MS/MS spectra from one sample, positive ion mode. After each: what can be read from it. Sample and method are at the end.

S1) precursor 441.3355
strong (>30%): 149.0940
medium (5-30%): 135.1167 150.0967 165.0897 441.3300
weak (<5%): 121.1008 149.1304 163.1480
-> [M+H]+ of C29H44O3; best candidate, uncertain: Vatiquinone, CC(C)=CCCC(C)=CCCC(C)=CCCC(C)(O)CCC1=C(C)C(=O)C(C)=C(C)C1=O. Class: Prenol lipids. Observed at 6.7 min.
Chance of each structure for C29H44O3 [M+H]+: 0.52 Vatiquinone, CC(C)=CCCC(C)=CCCC(C)=CCCC(C)(O)CCC1=C(C)C(=O)C(C)=C(C)C1=O | 0.08 13'-hydroxy-alpha-tocotrienol, CC(=CCCC(C)=CCCC(C)=CCCC1(C)CCc2c(C)c(O)c(C)c(C)c2O1)CO | 0.04 CC(C)=CCCC(C)=CCCC(C)=CCCC1(C)CCc2c(CO)c(O)c(C)c(C)c2O1 | 0.03 CC(C)=CCCC=CCCC(C)=CCCC(C)(O)CC(C)C1=C(C)C(=O)C(C)=C(C)C1=O | 0.33 something else
Peak assignments: 441.3300: C29H45O3+ (precursor) | 165.0897: C10H13O2+ | 149.1304: C11H17+ | 149.0940: C10H13O+ | 135.1167: C10H15+ | 121.1008: C9H13+

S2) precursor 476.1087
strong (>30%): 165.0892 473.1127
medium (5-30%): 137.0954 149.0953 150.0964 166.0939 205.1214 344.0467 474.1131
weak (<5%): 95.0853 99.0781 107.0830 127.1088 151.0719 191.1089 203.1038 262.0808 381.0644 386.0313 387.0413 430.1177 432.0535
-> Fragments with one fitting formula: 149.0953 C10H13O+, 137.0954 C9H13O+. No confident formula. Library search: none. Observed at 6.1 min.

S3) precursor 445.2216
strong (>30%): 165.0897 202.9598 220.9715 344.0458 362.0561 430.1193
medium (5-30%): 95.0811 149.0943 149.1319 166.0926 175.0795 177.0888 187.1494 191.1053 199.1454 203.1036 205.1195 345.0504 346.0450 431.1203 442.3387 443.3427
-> Fragments with one fitting formula: 149.1319 C11H17+. No confident formula. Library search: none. Observed at 6.6 min.

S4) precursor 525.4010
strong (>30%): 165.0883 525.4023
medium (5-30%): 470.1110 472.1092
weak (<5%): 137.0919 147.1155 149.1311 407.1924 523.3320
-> Fragments with one fitting formula: 149.1311 C11H17+, 147.1155 C11H15+. No confident formula. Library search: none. Observed at 6.3 min.

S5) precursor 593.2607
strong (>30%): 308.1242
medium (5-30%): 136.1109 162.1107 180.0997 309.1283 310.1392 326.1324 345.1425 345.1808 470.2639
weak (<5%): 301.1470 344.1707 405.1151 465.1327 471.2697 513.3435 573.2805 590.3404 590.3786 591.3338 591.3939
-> The ion is C34H38N2NaO6+. This scan alone may not settle the call. Observed at 5.5 min.
Peak assignments: 326.1324: C17H21NNaO4+ | 180.0997: C10H14NO2+ | 162.1107: C7H16NO3+ | 136.1109: C9H14N+

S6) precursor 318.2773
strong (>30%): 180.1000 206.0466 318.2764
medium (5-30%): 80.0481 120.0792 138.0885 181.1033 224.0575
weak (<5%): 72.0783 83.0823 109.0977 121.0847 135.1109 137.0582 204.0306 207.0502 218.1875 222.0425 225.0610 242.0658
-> Fragments with one fitting formula: 120.0792 C8H10N+. No confident formula. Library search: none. Observed at 5.3 min.

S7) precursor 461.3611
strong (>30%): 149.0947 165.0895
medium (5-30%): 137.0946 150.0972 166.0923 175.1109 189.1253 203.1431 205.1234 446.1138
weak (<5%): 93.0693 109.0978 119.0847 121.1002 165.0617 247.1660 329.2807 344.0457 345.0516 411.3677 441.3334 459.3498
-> Ion C29H49O4+, likely [M+H]+ of C29H48O4; structure open. Observed at 6.4 min.
Chance of each structure for C29H48O4 [M+H]+: 0.30 13'-carboxy-alpha-tocopherol, Cc1c(C)c2c(c(C)c1O)CCC(C)(CCCC(C)CCCC(C)CCCC(C)C(=O)O)O2 | 0.03 CCCC(Oc1c(C)c(C)c2c(c1C)CCC(C)(CCCC(C)CCCC(C)C)O2)C(=O)O | 0.67 something else
Peak assignments: 247.1660: C16H23O2+ | 189.1253: C13H17O+ | 175.1109: C12H15O+ | 165.0895: C10H13O2+ | 149.0947: C10H13O+ | 137.0946: C9H13O+

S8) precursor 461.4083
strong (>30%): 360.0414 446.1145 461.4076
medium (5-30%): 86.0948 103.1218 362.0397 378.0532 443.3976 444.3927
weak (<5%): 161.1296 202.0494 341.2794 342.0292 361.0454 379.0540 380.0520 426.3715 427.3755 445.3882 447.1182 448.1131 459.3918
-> The ion is C29H53N2O2+. This scan alone may not settle the call. Observed at 5.3 min.

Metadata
Species: Homo sapiens
Mass spectrometer: maXis
Preparation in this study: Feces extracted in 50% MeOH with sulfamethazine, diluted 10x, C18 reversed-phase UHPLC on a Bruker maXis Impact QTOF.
Method: C18 RP-UHPLC, Bruker maXis Impact
Extract: 50% methanol
Clinical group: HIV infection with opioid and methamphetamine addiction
Material: feces
Treatment: no buffer
Data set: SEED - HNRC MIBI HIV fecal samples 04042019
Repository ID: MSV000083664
